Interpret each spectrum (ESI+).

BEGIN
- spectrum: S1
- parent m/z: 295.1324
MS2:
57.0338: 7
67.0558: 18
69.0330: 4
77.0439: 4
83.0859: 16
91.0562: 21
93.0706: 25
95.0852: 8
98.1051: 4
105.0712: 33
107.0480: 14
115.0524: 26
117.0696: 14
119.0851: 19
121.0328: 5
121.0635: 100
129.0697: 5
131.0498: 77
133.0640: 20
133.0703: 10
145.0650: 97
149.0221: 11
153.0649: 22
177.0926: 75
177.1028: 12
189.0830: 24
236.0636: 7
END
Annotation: Best ion formula, uncertain: C19H19O3+. Retention 5.6 min.
Peaks:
177.0926: C11H13O2+
149.0221: C8H5O3+
145.0650: C10H9O+
133.0640: C9H9O+
131.0498: C9H7O+
129.0697: C10H9+
121.0635: C8H9O+
119.0851: C9H11+
117.0696: C9H9+
107.0480: C7H7O+
105.0712: C8H9+
95.0852: C7H11+
93.0706: C7H9+
83.0859: C6H11+
67.0558: C5H7+
57.0338: C3H5O+

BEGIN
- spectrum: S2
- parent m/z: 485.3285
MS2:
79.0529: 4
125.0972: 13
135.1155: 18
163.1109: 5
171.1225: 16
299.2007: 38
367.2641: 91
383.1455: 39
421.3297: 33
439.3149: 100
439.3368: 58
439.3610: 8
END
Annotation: Ion formula C30H45O5+; adduct and structure open. This scan alone may not settle the call. Retention 5.7 min.

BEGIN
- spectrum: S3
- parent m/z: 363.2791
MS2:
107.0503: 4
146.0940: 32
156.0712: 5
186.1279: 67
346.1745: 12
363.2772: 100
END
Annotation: [M+H]+ of C25H34N2; best candidate, uncertain: Bis(2,6-diisopropylphenyl)carbodiimide, CC(C)c1cccc(C(C)C)c1N=C=Nc1c(C(C)C)cccc1C(C)C. Retention 5.6 min.
Candidates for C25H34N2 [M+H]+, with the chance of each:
Bis(2,6-diisopropylphenyl)carbodiimide, CC(C)c1cccc(C(C)C)c1N=C=Nc1c(C(C)C)cccc1C(C)C (0.68)
N,N'-bis[2,3-di(propan-2-yl)phenyl]methanediimine, CC(C)c1cccc(N=C=Nc2cccc(C(C)C)c2C(C)C)c1C(C)C (0.07)
CCCc1cccc(C(C)C)c1N=C=Nc1c(C(C)C)cccc1C(C)C (0.06)
not listed (0.19)
Peaks:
363.2772: C25H35N2+ (precursor)
186.1279: C13H16N+

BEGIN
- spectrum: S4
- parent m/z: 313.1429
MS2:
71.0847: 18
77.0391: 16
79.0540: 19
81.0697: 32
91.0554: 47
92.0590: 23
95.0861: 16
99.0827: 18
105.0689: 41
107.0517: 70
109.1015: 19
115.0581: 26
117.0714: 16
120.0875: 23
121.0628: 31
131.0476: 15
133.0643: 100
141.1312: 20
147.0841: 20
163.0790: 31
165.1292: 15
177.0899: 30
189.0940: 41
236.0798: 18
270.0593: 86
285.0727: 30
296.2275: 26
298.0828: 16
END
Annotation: C19H21O4+; most likely C19H20O4 as [M+H]+. No structure assigned. Some main peaks are unassigned, so the spectrum may be mixed. Retention 5.6 min.

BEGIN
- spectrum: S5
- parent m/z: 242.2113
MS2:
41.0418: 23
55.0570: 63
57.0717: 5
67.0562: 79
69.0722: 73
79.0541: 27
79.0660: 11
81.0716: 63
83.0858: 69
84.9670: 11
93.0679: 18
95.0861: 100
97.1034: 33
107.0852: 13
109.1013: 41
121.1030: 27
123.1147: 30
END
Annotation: Ion formula C14H28NO2+; adduct and structure open. This scan alone may not settle the call. Some main peaks are unassigned, so the spectrum may be mixed. Retention 5.6 min.

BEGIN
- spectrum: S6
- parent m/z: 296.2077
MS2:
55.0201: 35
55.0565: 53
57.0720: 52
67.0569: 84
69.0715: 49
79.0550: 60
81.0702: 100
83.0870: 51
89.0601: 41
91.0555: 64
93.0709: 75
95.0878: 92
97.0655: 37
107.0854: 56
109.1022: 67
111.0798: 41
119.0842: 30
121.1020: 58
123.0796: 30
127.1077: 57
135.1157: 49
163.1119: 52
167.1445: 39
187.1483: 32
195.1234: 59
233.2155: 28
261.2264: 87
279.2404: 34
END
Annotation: Fragments with one fitting formula: 167.1445 C11H19O+, 121.1020 C9H13+, 109.1022 C8H13+, 93.0709 C7H9+, 89.0601 C4H9O2+, 83.0870 C6H11+, 81.0702 C6H9+, 79.0550 C6H7+. Often a marker: 89.0601 (polyethylene glycol unit); isomers are possible. Retention 5.7 min.

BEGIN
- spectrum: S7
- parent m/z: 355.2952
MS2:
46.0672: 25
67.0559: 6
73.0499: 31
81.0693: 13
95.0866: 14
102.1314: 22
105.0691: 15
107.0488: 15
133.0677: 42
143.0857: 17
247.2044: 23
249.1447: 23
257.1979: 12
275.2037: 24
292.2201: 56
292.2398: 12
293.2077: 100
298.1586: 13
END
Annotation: Best ion formula, uncertain: C20H39N2O3+. This ion alone may not settle the call. Retention 5.6 min.

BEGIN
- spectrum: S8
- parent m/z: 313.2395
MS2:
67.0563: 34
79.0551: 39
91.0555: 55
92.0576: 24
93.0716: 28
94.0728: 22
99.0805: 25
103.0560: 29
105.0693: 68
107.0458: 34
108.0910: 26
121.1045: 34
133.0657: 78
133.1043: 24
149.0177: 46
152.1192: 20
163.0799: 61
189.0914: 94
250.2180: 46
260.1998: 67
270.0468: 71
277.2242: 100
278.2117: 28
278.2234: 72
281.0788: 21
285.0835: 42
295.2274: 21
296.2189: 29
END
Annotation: Best ion formula, uncertain: C18H33O4+. This scan alone may not settle the call. Some main peaks are unassigned, so the spectrum may be mixed. Retention 5.6 min.

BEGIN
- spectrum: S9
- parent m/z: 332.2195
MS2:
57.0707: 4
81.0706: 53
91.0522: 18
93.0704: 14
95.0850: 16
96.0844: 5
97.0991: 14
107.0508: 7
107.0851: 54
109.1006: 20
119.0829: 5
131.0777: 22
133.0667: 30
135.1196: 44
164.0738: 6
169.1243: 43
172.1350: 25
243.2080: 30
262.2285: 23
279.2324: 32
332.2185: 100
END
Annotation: Best ion formula, uncertain: C18H31NNaO3+. This ion alone may not settle the call. Retention 5.7 min.
Peaks:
332.2185: C18H31NNaO3+ (precursor)
279.2324: C18H31O2+
172.1350: C9H18NO2+
109.1006: C8H13+
107.0851: C8H11+
107.0508: C7H7O+
95.0850: C7H11+
93.0704: C7H9+
81.0706: C6H9+
57.0707: C4H9+

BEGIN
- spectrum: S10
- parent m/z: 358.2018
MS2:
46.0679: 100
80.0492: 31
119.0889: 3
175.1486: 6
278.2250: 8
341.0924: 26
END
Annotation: Best ion formula, uncertain: C21H28NO4+. Some main peaks are unassigned, so the spectrum may be mixed. Retention 5.6 min.

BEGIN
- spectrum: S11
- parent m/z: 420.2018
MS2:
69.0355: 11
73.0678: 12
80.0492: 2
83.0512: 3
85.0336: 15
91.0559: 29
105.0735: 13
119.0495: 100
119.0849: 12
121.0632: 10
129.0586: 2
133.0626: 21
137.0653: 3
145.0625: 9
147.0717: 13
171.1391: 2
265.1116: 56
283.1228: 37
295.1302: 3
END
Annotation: Best ion formula, uncertain: C22H30NO7+. This scan alone may not settle the call. Retention 5.7 min.
Peaks:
119.0849: C9H11+
119.0495: C8H7O+
91.0559: C7H7+

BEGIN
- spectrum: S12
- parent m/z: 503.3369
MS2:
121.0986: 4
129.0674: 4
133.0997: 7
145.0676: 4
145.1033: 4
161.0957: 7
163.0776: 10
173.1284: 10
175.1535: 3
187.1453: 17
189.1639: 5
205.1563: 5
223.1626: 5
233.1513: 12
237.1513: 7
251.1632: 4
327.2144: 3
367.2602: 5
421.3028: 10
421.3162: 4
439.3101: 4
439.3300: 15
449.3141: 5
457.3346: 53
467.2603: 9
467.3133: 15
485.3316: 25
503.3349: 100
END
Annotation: Ion formula C30H47O6+; adduct and structure open. Retention 5.7 min.

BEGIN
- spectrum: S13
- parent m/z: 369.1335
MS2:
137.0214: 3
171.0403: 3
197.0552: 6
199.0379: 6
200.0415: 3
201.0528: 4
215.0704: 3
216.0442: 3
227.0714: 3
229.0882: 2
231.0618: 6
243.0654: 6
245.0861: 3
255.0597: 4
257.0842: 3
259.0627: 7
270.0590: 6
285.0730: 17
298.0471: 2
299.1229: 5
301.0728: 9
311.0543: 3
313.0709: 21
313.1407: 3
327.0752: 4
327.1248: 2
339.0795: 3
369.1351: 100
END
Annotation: C21H21O6+; most likely C21H20O6 as [M+H]+. No structure assigned. Retention 5.7 min.

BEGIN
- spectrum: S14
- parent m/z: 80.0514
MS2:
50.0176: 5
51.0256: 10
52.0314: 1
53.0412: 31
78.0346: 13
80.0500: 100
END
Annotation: Ion formula C5H6N+; adduct and structure open. Retention 5.6 min.

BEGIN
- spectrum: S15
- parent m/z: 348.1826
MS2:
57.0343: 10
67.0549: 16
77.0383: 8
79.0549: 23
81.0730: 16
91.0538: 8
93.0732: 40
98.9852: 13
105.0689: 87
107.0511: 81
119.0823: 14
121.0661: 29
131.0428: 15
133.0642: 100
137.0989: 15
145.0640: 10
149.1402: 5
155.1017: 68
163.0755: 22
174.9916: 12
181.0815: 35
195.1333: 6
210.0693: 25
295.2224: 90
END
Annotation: Ion formula C19H26NO5+; adduct and structure open. This scan alone may not settle the call. Some main peaks are unassigned, so the spectrum may be mixed. Retention 5.6 min.

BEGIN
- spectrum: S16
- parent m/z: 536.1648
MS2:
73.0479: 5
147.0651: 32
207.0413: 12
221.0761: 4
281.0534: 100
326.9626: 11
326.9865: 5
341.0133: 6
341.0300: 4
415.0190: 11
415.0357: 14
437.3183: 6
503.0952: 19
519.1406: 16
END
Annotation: Reads as siloxane background ion. This scan alone may not settle the call. Retention 5.6 min.

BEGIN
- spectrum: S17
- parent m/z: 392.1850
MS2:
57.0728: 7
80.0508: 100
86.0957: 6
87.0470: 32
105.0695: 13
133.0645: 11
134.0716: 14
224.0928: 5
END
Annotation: Fragments with one fitting formula: 86.0957 C5H12N+, 80.0508 C5H6N+. Retention 5.6 min.

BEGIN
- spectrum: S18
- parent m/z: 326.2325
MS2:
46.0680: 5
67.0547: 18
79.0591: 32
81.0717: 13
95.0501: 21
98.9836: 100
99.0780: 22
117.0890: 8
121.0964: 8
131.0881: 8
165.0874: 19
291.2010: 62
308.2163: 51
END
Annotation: Fragments with one fitting formula: 121.0964 C4H13N2O2+, 67.0547 C5H7+. Retention 5.6 min.

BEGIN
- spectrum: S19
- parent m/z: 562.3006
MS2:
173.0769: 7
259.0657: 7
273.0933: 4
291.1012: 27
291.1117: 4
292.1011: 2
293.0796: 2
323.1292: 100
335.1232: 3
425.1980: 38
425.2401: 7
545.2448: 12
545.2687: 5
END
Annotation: Best ion formula, uncertain: C30H44NO9+. Some main peaks are unassigned, so the spectrum may be mixed. Retention 5.7 min.

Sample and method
MS platform: TripleTOF 5600
Study design: Untargeted metabolomics of soil samples was used to study how soil metabolites change under different nitrogen deposition conditions.
Sample: method: positive mode, TripleTOF 5600; run type: pooled QC
Data set: Nitrogen deposition soil samples
Keywords: untargeted soil metabolomics
